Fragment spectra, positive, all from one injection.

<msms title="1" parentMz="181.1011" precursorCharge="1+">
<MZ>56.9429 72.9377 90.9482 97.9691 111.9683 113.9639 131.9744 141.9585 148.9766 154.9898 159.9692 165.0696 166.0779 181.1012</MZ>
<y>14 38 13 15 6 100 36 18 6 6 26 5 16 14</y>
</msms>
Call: Ion formula C14H13+; adduct and structure open. This scan alone may not settle the call. Much of the strong signal is not assigned to this ion. Elutes at 9.3 min.

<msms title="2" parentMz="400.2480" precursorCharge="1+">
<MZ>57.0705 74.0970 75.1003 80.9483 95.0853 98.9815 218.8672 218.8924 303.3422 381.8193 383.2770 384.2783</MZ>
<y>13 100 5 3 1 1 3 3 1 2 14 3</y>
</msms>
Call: Tentative composition C24H34NO4+. Another ion of the same compound would help confirm this. Elutes at 9.3 min.
Peaks: 57.0705: C4H9+

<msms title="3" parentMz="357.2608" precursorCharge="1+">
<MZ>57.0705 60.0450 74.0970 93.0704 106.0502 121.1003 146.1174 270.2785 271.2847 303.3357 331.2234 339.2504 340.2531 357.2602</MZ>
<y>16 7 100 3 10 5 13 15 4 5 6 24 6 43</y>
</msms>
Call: Precursor loses H2O to 339.2504. Small ions: 106.0502 C3H8NO3+, 74.0970 C4H12N+, 60.0450 C2H6NO+. No formula scored well. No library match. Elutes at 9.3 min.

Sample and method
Source given for the study: environmental samples
MS platform: Q Exactive HF
Preparation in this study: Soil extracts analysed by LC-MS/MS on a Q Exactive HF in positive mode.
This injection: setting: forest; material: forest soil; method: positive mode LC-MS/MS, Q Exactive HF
Study: Tuebingen Forest Soil Meta-Metabolome
MassIVE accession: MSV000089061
